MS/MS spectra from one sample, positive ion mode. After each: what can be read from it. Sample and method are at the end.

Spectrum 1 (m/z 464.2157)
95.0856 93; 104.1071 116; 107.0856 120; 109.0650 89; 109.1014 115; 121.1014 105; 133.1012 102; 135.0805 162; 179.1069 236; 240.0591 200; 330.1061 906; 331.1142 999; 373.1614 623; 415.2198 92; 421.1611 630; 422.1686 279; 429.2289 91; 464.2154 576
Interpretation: Precursor loses C3H6 to 422.1686. Small ions: 135.0805 C9H11O+, 133.1012 C10H13+, 121.1014 C9H13+, 109.1014 C8H13+, 109.0650 C7H9O+, 107.0856 C8H11+, 104.1071 C5H14NO+, 95.0856 C7H11+. Observed at 9.5 min.

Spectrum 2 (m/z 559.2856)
79.0545 81 <C6H7+>; 81.0701 66 <C6H9+>; 91.0543 91 <C7H7+>; 93.0700 82 <C7H9+>; 95.0856 66 <C7H11+>; 98.9843 59 <H4O4P+>; 105.0700 62 <C8H9+>; 107.0856 59 <C8H11+>; 117.0699 46 <C9H9+>; 119.0858 56 <C9H11+>; 121.1013 39; 129.0550 36; 131.0857 71 <C10H11+>; 133.1015 46 <C10H13+>; 139.0156 999 <C3H8O4P+>; 145.1014 50 <C11H13+>; 201.0347 486; 359.2585 174 <C23H35O3+>
Interpretation: Tentative composition C28H48O7PS+. Observed at 9.5 min.

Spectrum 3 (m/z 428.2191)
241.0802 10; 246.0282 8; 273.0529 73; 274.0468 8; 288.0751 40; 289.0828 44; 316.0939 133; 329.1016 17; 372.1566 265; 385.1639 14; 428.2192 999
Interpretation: Precursor loses C4H8 to 372.1566. Tentative formulas, best first: C24H34N3S2+, score 0.61. Top candidate: [M+H]+ of C24H33N3S2. Assuming C24H34N3S2+: peaks explained: 372.1566 C20H26N3S2+, 316.0939 C16H18N3S2+, 289.0828 C15H17N2S2+. Observed at 9.5 min.

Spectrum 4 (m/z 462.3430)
86.0967 34; 95.0857 32; 104.1071 980 <C5H14NO+>; 107.0856 37; 109.0649 29; 119.0858 31; 132.1021 209 <C6H14NO2+>; 133.1014 30; 462.3438 999 <precursor>
Interpretation: Tentatively LDGCC 14:0, CCCCCCCCCCCCCC(=O)OCC(O)COC(OCC[N+](C)(C)C)C(=O)[O-] or a related isomer (C24H47NO7, [M+H]+). Observed at 9.6 min.
Ranked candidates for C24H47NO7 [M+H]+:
LDGCC 14:0, CCCCCCCCCCCCCC(=O)OCC(O)COC(OCC[N+](C)(C)C)C(=O)[O-] (0.43)
none of these (0.57)

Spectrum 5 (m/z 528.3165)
91.0543 329 <C7H7+>; 93.0700 370 <C7H9+>; 95.0856 328 <C7H11+>; 105.0700 410 <C8H9+>; 117.0699 306 <C9H9+>; 119.0856 433 <C9H11+>; 121.1012 336 <C9H13+>; 131.0856 489 <C10H11+>; 133.1013 479 <C10H13+>; 145.1013 505 <C11H13+>; 147.1170 308 <C11H15+>; 159.1170 489 <C12H15+>; 173.1326 520 <C13H17+>; 185.1537 311 <C11H21O2+>; 215.1797 999 <C16H23+>; 229.1953 446 <C17H25+>; 239.1797 609 <C18H23+>; 257.1901 566 <C18H25O+>
Interpretation: Tentative composition C27H46NO9+. Observed at 9.6 min.

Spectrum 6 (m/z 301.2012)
93.0700 182 <C7H9+>; 95.0856 228 <C7H11+>; 104.0707 282; 107.0856 231 <C8H11+>; 109.1013 148 <C8H13+>; 135.0805 319 <C9H11O+>; 149.1327 233 <C11H17+>; 167.1068 248 <C10H15O2+>; 173.1326 276 <C13H17+>; 191.1431 405 <C13H19O+>; 219.1383 143 <C14H19O2+ loss of C2H10O3>; 223.1692 551 <C14H23O2+ loss of C2H6O3>; 227.1433 147; 240.2324 999; 241.1199 182; 241.1573 135; 269.1180 164; 283.1702 203
Interpretation: Tentative composition C16H29O5+. Observed at 9.6 min.

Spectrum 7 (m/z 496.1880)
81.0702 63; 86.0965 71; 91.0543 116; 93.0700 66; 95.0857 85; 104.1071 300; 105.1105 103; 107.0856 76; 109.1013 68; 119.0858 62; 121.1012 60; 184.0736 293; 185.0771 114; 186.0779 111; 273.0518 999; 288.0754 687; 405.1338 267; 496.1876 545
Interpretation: Small ions: 121.1012 C9H13+, 119.0858 C9H11+, 109.1013 C8H13+, 107.0856 C8H11+, 104.1071 C5H14NO+, 95.0857 C7H11+, 93.0700 C7H9+, 91.0543 C7H7+, 86.0965 C5H12N+, 81.0702 C6H9+. Commonly read as 104.1071 (choline), though other structures fit. Observed at 9.7 min.

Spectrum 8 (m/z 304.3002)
91.0543 460 <C7H7+>; 212.2374 268 <C14H30N+ loss of C7H8>; 304.3000 999 <precursor>
Interpretation: [M]+ of C21H38N: Benzododecinium, CCCCCCCCCCCC[N+](C)(C)Cc1ccccc1, or an isomer much like it. Class: Benzene and substituted derivatives. Observed at 9.7 min.
Ranked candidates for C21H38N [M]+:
Benzododecinium, CCCCCCCCCCCC[N+](C)(C)Cc1ccccc1 (0.97)
none of these (0.03)

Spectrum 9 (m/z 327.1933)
81.0701 286 <C6H9+>; 95.0856 351 <C7H11+>; 98.9843 295; 105.0700 271 <C8H9+>; 107.0856 380 <C8H11+>; 109.1013 340 <C8H13+>; 119.0856 283 <C9H11+>; 133.1013 271 <C10H13+>; 135.0805 272 <C9H11O+>; 140.1072 999; 203.1073 288 <C13H15O2+>; 225.1288 271; 227.1053 425; 253.1225 265 <C17H17O2+ loss of C4H10O>; 267.1375 400 <C18H19O2+ loss of C3H8O>; 309.1488 265; 310.2381 312; 327.1966 879 <precursor>
Interpretation: Tentative composition C21H27O3+. Observed at 9.7 min.

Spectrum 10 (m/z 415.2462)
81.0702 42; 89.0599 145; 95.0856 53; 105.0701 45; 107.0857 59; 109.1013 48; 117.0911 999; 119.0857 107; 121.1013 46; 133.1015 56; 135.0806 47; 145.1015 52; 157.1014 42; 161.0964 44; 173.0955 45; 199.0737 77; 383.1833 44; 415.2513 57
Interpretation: Small ions: 145.1015 C11H13+, 133.1015 C10H13+, 119.0857 C9H11+, 117.0911 C6H13O2+, 107.0857 C8H11+, 95.0856 C7H11+, 89.0599 C4H9O2+. Tentative formulas, best first: C18H40O8P+, score 0.18. Observed at 9.7 min.

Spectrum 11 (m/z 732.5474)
97.0649 41 <C6H9O+>; 99.0806 52 <C6H11O+>; 101.0963 48 <C6H13O+>; 115.0755 189 <C6H11O2+>; 117.0911 999 <C6H13O2+>; 175.1331 421 <C9H19O3+>; 233.1750 173 <C12H25O4+>; 291.2177 33
Interpretation: [M+NH4]+ of C36H74O13, probably PPG (12), CC(O)COC(C)COC(C)COC(C)COC(C)COC(C)COC(C)COC(C)COC(C)COC(C)COC(C)COC(C)CO. Class: Organooxygen compounds. Observed at 9.7 min.
Ranked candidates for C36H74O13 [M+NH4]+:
PPG (12), CC(O)COC(C)COC(C)COC(C)COC(C)COC(C)COC(C)COC(C)COC(C)COC(C)COC(C)COC(C)CO (0.89)
none of these (0.11)

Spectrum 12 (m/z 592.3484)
81.0701 75 <C6H9+>; 91.0544 60 <C7H7+>; 93.0701 53 <C7H9+>; 95.0494 48 <C6H7O+>; 95.0856 49 <C7H11+>; 98.0602 56 <C5H8NO+>; 102.0551 68 <C4H8NO2+>; 107.0857 56 <C8H11+>; 116.0708 149 <C5H10NO2+>; 119.0857 52 <C9H11+>; 130.0500 584 <C5H8NO3+>; 133.1013 52 <C10H13+>; 134.0813 315 <C5H12NO3+>; 144.0657 999 <C6H10NO3+>; 162.0762 57 <C6H12NO4+>; 190.0712 768 <C7H12NO5+>; 282.1191 66 <C10H20NO8+>; 592.3503 291 <precursor>
Interpretation: Tentative composition C32H50NO9+. A better scan would help confirm this. Observed at 9.7 min.

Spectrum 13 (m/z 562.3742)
93.0701 56 <C7H9+>; 95.0493 72 <C6H7O+>; 95.0856 63 <C7H11+>; 104.1071 999 <C5H14NO+>; 105.0701 64 <C8H9+>; 107.0855 71 <C8H11+>; 109.0649 71 <C7H9O+>; 109.1012 55 <C8H13+>; 119.0856 57 <C9H11+>; 121.1014 66 <C9H13+>; 123.0804 55 <C8H11O+>; 131.0856 62 <C10H11+>; 132.1020 204 <C6H14NO2+>; 133.1009 57 <C10H13+>; 135.0803 55 <C9H11O+>; 145.1012 62 <C11H13+>; 178.1078 65 <C7H16NO4+>; 562.3743 647 <precursor>
Interpretation: Tentative composition C32H52NO7+. Observed at 9.7 min.

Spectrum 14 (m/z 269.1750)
95.0856 140 <C7H11+>; 107.0857 120 <C8H11+>; 109.1013 280 <C8H13+>; 121.1012 104 <C9H13+>; 135.0805 187 <C9H11O+>; 137.0963 113 <C9H13O+>; 139.0756 131 <C8H11O2+>; 149.1328 200 <C11H17+>; 151.1119 113 <C10H15O+>; 151.1484 114 <C11H19+>; 167.1432 102 <C11H19O+>; 191.1432 145 <C13H19O+ loss of C2H6O3>; 195.1381 999 <C12H19O2+ loss of C3H6O2>; 209.1328 113; 223.1492 102; 237.1488 169 <C14H21O3+ loss of CH4O>; 251.1441 104; 251.2013 127
Interpretation: Ion C15H25O4+, likely [M+H]+ of C15H24O4; structure open. Observed at 9.8 min.

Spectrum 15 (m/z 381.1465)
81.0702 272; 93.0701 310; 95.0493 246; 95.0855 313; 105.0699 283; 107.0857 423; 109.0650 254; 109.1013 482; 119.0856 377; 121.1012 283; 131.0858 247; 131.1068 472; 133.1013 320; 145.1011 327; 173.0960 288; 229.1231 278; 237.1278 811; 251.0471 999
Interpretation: Small ions: 145.1011 C11H13+, 133.1013 C10H13+, 131.1068 C7H15O2+, 131.0858 C10H11+, 121.1012 C9H13+, 119.0856 C9H11+, 109.1013 C8H13+, 109.0650 C7H9O+, 107.0857 C8H11+, 105.0699 C8H9+, 95.0855 C7H11+, 95.0493 C6H7O+, 93.0701 C7H9+, 81.0702 C6H9+. Tentative formulas, best first: C19H26O6P+, score 0.28. Observed at 9.8 min.

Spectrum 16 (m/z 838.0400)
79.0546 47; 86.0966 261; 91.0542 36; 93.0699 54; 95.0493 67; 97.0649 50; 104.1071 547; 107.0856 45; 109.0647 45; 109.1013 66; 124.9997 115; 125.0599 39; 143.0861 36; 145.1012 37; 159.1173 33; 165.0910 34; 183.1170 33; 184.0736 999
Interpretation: Small ions: 109.1013 C8H13+, 104.1071 C5H14NO+, 97.0649 C6H9O+, 95.0493 C6H7O+, 93.0699 C7H9+, 86.0966 C5H12N+. Commonly read as 104.1071 (choline), though other structures fit. Observed at 9.8 min.

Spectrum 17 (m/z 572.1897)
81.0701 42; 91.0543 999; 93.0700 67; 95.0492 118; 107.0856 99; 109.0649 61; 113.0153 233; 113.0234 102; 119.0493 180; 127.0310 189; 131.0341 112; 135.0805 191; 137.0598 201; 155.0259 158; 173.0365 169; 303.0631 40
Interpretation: Small ions: 137.0598 C8H9O2+, 135.0805 C9H11O+, 131.0341 C5H7O4+, 113.0234 C5H5O3+, 109.0649 C7H9O+, 107.0856 C8H11+, 95.0492 C6H7O+, 93.0700 C7H9+, 91.0543 C7H7+. Commonly read as 91.0543 (benzyl or tropylium), though other structures fit. Tentative formulas, best first: C25H35NO12P+, score 0.31. Observed at 9.8 min.

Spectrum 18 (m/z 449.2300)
83.0858 39; 89.0598 999 <C4H9O2+>; 95.0856 32; 101.0962 70 <C6H13O+>; 107.0857 34; 119.0855 31; 131.1068 403 <C7H15O2+>; 145.1225 430 <C8H17O2+>; 175.0157 217 <C6H8O4P+>; 201.0312 56 <C8H10O4P+>; 263.0682 55 <C10H16O6P+>; 319.1307 258 <C14H24O6P+>
Interpretation: Ion C21H38O8P+, likely [M+H]+ of C21H37O8P; structure open. Observed at 9.8 min.
Ranked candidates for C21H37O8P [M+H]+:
CCCCOCCOCCOP(=O)(OCCOCCOCCC)Oc1ccccc1 (in silico) (0.21)
none of these (0.79)

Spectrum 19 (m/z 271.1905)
81.0701 273 <C6H9+>; 95.0856 352 <C7H11+>; 99.0442 999 <C5H7O2+>; 105.0699 261 <C8H9+>; 107.0856 220 <C8H11+>; 111.0806 271 <C7H11O+>; 119.0856 272 <C9H11+>; 121.1013 310 <C9H13+>; 133.1012 235 <C10H13+>; 147.1167 272 <C11H15+>; 161.1329 309 <C12H17+>; 179.1431 412 <C12H19O+ loss of C3H8O3>; 207.1383 251 <C13H19O2+ loss of C2H8O2>; 211.1131 231; 211.1483 304; 217.1434 230 <C11H21O4+ loss of C4H6>; 239.1643 673 <C14H23O3+ loss of CH4O>; 253.1587 224
Interpretation: Ion C15H27O4+, likely [M+H]+ of C15H26O4; structure open. Observed at 9.9 min.

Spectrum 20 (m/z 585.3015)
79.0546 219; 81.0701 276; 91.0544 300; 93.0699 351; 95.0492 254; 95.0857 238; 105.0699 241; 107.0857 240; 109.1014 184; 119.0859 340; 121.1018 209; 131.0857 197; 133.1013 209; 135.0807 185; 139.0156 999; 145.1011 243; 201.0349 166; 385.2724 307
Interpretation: Small ions: 145.1011 C11H13+, 135.0807 C9H11O+, 133.1013 C10H13+, 131.0857 C10H11+, 119.0859 C9H11+, 109.1014 C8H13+, 107.0857 C8H11+, 105.0699 C8H9+, 95.0857 C7H11+, 95.0492 C6H7O+, 93.0699 C7H9+, 91.0544 C7H7+, 81.0701 C6H9+, 79.0546 C6H7+. Commonly read as 91.0544 (benzyl or tropylium), though other structures fit. Tentative formulas, best first: C30H50O7PS+, score 0.16. Observed at 9.9 min.

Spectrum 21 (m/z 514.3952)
85.1014 183 <C6H13+>; 87.0443 58 <C4H7O2+>; 89.0599 999 <C4H9O2+>; 107.0857 52 <C8H11+>; 117.0913 53 <C6H13O2+>; 119.0858 51 <C9H11+>; 121.0649 47 <C8H9O+>; 133.0861 583 <C6H13O3+>; 135.0805 45 <C9H11O+>; 159.0807 59 <C11H11O+>; 161.0964 119 <C11H13O+>; 177.1125 147 <C8H17O4+>; 187.0756 48 <C12H11O2+>; 215.2010 64 <C13H27O2+>; 259.2281 47; 371.2276 61 <C16H35O9+>; 496.1485 51; 497.3680 90 <C25H53O9+ loss of NH3>
Interpretation: Tentatively CCCCCCCCCOCCOCCOCCOCCOCCOCCOCCOCCO or a related isomer (C25H52O9, [M+NH4]+). Class: Organooxygen compounds. Observed at 9.9 min.
Ranked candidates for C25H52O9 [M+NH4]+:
CCCCCCCCCOCCOCCOCCOCCOCCOCCOCCOCCO (0.27)
none of these (0.73)

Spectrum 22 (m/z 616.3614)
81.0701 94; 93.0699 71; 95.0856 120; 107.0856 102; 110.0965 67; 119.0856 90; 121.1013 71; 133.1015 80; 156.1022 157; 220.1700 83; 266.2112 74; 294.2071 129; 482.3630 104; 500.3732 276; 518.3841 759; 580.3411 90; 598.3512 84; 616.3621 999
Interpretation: Precursor loses H2O to 598.3512, 2 H2O to 580.3411, H3PO4 to 518.3841. Small ions: 156.1022 C8H14NO2+, 133.1015 C10H13+, 121.1013 C9H13+, 119.0856 C9H11+, 110.0965 C7H12N+, 107.0856 C8H11+, 95.0856 C7H11+, 93.0699 C7H9+, 81.0701 C6H9+. Observed at 9.9 min.

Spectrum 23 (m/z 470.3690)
81.0702 266 <C6H9+>; 89.0599 999 <C4H9O2+>; 93.0700 291 <C7H9+>; 95.0492 299 <C6H7O+>; 95.0857 342 <C7H11+>; 107.0857 307 <C8H11+>; 109.0650 235 <C7H9O+>; 109.1013 236 <C8H13+>; 119.0856 296 <C9H11+>; 121.1012 285 <C9H13+>; 133.0861 496 <C6H13O3+>; 133.1012 320 <C10H13+>; 135.0805 241 <C9H11O+>; 145.1014 238 <C11H13+>; 149.0961 215 <C10H13O+>; 151.1118 277 <C10H15O+>; 179.1070 340 <C11H15O2+>; 421.1737 195
Interpretation: Tentatively CCCCCCCCCOCCOCCOCCOCCOCCOCCOCCO or a related isomer (C23H48O8, [M+NH4]+). Observed at 9.9 min.
Ranked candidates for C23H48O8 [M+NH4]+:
CCCCCCCCCOCCOCCOCCOCCOCCOCCOCCO (0.22)
none of these (0.78)

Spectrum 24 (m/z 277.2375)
81.0701 88 <C6H9+>; 85.1014 158 <C6H13+>; 89.0598 999; 111.0442 79; 119.0857 82 <C9H11+>; 133.0861 212; 137.0599 481; 143.0856 73; 151.0967 354 <C6H15O4+>; 157.1014 101; 161.0963 90; 171.1170 80; 175.1119 78; 199.1483 133; 217.1235 144; 217.1587 200; 245.1175 95; 245.1539 428
Interpretation: Tentatively 2-[2-(2-nonoxyethoxy)ethoxy]ethanol, CCCCCCCCCOCCOCCOCCO or a related isomer (C15H32O4, [M+H]+). Observed at 9.9 min.
Ranked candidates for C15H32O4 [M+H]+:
2-[2-(2-nonoxyethoxy)ethoxy]ethanol, CCCCCCCCCOCCOCCOCCO (0.25)
none of these (0.75)

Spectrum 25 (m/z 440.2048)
83.0493 86 <C5H7O+>; 89.0599 74 <C4H9O2+>; 95.0856 42 <C7H11+>; 97.0650 39; 101.0598 77 <C5H9O2+>; 103.0391 47 <C4H7O3+>; 111.0442 454 <C6H7O2+>; 115.0755 76 <C6H11O2+>; 115.1119 92 <C7H15O+>; 117.0911 95 <C6H13O2+>; 129.0547 217 <C6H9O3+>; 133.0861 49 <C6H13O3+>; 143.0703 100 <C7H11O3+>; 169.0859 49 <C9H13O3+>; 173.1538 211 <C10H21O2+>; 201.1122 901 <C10H17O4+>; 263.1049 999 <C12H20ClO4+>; 423.3326 39
Interpretation: Tentative composition C19H35ClNO8+. Observed at 9.9 min.

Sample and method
Source given for the study: Ocean Environmental Samples
Acquired on: Q Exactive
Method: Q Exactive LC-MS
Study: 220420 PlumesBlooms EnvMetabOrbi
